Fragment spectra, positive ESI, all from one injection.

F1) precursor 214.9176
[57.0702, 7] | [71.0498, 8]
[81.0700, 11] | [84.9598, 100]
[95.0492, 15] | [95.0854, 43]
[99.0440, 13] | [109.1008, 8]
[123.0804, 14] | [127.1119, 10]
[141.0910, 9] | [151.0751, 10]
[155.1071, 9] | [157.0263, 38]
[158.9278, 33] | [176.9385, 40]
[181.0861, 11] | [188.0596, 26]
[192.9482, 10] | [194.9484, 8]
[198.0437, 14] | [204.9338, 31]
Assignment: Reads as inorganic or metal-containing ion. This scan alone may not settle the call. (p = 0.78). Retention 65 s.

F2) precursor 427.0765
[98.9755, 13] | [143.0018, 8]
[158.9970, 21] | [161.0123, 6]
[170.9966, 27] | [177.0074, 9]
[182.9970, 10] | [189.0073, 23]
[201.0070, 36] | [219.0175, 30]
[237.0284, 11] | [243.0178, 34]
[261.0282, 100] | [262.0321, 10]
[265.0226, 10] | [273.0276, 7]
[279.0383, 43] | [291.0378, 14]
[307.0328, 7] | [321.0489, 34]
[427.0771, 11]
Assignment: Reads as metal adduct ion. (p = 0.58). Retention 18 s.

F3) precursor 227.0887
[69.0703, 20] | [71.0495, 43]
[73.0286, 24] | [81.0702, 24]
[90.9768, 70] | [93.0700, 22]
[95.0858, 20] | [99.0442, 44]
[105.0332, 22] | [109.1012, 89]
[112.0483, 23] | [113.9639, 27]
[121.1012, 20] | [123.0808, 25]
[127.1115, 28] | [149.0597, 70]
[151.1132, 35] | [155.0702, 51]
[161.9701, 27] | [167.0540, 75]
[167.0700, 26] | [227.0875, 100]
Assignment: Reads as metal adduct ion. This scan alone may not settle the call. (p = 0.77). Retention 20 s.

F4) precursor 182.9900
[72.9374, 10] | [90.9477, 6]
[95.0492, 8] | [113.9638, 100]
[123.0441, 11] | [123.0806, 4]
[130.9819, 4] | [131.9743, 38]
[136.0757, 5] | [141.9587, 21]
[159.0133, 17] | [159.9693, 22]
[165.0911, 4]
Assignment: Reads as inorganic or metal-containing ion. This scan alone may not settle the call. (p = 0.77). Retention 25 s.

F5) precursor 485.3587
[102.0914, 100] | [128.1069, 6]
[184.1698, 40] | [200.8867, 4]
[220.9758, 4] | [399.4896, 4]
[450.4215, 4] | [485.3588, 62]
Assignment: Tentatively CC1(C)CC(OC(=O)CCC(=O)OC2CC(C)(C)N(CCO)C(C)(C)C2)CC(C)(C)N1CCO (C26H48N2O6, [M+H]+). (p = 0.69). Retention 19 s.
Assigned peaks: 102.0914 C5H12NO+; 128.1069 C7H14NO+; 184.1698 C11H22NO+; 485.3588 C26H49N2O6+ (precursor)
Ranked candidates for C26H48N2O6 [M+H]+: CC1(C)CC(OC(=O)CCC(=O)OC2CC(C)(C)N(CCO)C(C)(C)C2)CC(C)(C)N1CCO, p=0.69; CCON1C(C)(C)CC(OC(=O)CCC(=O)OC2CC(C)(C)N(OCC)C(C)(C)C2)CC1(C)C, p=0.04; not listed, p=0.27

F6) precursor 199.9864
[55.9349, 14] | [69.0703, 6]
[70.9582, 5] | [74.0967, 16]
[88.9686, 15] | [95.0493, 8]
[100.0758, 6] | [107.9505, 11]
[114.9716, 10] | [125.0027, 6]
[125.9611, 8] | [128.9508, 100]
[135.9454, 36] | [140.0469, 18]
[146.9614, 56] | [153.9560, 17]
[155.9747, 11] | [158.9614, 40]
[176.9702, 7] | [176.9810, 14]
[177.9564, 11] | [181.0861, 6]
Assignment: Reads as inorganic or metal-containing ion. (p = 0.80). Retention 5 s.

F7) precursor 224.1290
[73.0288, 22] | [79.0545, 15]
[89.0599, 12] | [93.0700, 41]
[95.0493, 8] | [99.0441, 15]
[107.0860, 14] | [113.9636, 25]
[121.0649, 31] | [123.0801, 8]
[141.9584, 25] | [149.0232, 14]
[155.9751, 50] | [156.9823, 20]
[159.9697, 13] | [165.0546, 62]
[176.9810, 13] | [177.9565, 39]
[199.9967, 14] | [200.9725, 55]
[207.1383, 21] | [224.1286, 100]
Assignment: The ion is C12H18NO3+. This scan alone may not settle the call. Retention 37 s.

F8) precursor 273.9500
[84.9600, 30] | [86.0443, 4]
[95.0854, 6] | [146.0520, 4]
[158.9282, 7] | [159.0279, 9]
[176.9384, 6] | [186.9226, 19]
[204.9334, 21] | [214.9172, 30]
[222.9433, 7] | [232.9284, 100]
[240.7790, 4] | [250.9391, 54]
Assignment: Reads as inorganic or metal-containing ion. (p = 0.80). Retention 25 s.

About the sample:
Mass spectrometer: Q Exactive
Study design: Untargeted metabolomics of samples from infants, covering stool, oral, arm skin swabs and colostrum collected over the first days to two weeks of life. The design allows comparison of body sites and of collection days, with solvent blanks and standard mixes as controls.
Run type: blank
Method: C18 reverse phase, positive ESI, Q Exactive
